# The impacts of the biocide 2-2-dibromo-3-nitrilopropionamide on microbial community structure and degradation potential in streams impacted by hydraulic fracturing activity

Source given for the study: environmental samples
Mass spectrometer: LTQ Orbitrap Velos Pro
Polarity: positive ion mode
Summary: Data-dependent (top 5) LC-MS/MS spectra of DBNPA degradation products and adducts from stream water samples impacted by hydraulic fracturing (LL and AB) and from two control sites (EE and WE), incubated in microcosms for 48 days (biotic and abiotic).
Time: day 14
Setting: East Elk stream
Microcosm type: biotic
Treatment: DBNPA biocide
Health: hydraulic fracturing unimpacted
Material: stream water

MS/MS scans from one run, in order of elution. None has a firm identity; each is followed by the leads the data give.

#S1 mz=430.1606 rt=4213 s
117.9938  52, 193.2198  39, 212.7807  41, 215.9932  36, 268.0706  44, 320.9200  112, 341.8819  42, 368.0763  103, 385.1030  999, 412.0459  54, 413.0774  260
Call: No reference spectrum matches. Ranked ion formulas (unconfirmed): C21H24N3O7+ (score 0.11, explains 39%). Precursor loses C2H7N to 385.1030.

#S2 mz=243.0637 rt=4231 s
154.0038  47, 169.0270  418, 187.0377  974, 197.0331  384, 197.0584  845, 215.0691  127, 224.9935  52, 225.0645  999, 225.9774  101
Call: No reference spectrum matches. No confident formula. Precursor loses CO to 215.0691, CH2O2 to 197.0584.

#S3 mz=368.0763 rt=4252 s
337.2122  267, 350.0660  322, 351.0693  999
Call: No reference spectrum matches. Ranked ion formulas (unconfirmed): C14H19KNO8+ (score 0.09, explains 58%). Precursor loses H2O to 350.0660.

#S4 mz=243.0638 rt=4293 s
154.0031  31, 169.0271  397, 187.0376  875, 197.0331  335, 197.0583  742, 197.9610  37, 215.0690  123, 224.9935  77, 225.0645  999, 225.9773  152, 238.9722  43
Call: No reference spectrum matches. No confident formula. Precursor loses CO to 215.0690, CH2O2 to 197.0583.

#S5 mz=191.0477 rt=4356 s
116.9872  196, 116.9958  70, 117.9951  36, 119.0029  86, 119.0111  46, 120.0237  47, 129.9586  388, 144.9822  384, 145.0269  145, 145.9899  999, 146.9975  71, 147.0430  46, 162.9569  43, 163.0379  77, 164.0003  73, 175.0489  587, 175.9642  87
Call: Reads as metal adduct ion. Confidence 0.59.

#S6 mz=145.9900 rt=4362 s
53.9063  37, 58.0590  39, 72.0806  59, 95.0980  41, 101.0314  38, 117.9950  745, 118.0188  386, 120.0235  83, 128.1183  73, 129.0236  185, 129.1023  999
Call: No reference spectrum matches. No confident formula. Precursor loses CO to 117.9950.

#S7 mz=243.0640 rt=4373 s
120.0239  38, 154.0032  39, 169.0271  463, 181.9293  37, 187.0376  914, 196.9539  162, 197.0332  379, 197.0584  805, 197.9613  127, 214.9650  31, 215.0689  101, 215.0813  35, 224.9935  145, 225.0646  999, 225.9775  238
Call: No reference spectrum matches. No confident formula. Precursor loses CO to 215.0689, CH2O2 to 197.0584.

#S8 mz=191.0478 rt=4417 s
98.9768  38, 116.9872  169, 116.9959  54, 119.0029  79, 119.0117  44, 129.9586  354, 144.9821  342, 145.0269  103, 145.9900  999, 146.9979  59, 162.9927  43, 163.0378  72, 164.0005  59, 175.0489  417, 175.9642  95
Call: Reads as metal adduct ion. Confidence 0.59.

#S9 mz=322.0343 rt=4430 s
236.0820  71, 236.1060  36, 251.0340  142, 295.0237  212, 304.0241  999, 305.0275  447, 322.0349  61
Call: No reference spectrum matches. No confident formula. Precursor loses H2O to 304.0241, HCN to 295.0237.

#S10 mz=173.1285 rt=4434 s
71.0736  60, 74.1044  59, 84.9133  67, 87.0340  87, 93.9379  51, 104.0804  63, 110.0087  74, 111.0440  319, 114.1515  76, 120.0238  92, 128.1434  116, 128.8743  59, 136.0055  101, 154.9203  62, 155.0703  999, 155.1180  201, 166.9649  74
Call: Best ion formula, uncertain: C8H17N2O2+. Some main peaks are unassigned, so the spectrum may be mixed.

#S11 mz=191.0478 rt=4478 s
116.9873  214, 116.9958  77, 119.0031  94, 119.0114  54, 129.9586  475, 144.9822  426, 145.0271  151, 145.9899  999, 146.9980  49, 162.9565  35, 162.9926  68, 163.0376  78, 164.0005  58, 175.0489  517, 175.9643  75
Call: Reads as metal adduct ion. Confidence 0.59.

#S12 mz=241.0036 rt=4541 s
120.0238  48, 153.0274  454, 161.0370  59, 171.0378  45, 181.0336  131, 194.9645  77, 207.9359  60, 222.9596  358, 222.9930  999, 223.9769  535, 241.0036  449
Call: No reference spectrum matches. No confident formula. Precursor loses NH3 to 223.9769, H2O to 222.9930.

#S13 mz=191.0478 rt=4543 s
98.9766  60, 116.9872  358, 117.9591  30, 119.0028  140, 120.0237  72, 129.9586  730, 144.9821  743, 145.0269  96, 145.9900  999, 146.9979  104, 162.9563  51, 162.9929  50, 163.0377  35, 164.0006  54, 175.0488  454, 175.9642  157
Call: Reads as metal adduct ion. Confidence 0.59.

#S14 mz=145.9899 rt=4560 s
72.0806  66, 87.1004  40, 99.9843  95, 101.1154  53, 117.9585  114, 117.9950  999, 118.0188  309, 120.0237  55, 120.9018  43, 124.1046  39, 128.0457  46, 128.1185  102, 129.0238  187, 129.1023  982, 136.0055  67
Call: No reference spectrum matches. No confident formula. Precursor loses CO to 117.9950, C2H4 to 117.9585.

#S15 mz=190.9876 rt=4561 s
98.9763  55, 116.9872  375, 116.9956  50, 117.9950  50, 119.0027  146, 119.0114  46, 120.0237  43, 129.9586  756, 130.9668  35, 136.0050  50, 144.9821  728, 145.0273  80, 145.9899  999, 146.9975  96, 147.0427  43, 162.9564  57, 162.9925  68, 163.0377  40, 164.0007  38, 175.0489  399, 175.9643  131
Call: Reads as iron adduct ion (FeC4H9NO4+). Confidence 0.97.

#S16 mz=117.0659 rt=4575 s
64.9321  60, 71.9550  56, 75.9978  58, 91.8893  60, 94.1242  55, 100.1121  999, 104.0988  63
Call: Likely formula C4H8N2O2 ([M+H]+, ion C4H9N2O2+). Some main peaks are unassigned, so the spectrum may be mixed.

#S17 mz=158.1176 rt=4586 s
106.9918  40, 113.0596  115 C6H9O2+ loss of C2H7N, 114.0914  412 C6H12NO+ loss of C2H4O, 116.9761  37, 140.1070  999 C8H14NO+ loss of H2O
Call: Likely formula C8H15NO2 ([M+H]+, ion C8H16NO2+). Confidence 0.89.

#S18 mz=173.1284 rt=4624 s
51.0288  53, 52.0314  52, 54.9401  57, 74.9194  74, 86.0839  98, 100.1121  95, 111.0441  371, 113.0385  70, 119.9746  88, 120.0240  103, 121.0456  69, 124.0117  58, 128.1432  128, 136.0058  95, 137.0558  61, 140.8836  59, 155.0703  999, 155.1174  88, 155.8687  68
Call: Best ion formula, uncertain: C8H17N2O2+. Some main peaks are unassigned, so the spectrum may be mixed.

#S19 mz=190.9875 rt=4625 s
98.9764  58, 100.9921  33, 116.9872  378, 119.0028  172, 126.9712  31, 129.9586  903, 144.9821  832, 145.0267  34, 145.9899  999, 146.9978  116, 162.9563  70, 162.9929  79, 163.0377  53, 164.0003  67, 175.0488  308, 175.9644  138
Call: Reads as iron adduct ion (FeC4H9NO4+). Confidence 0.97.
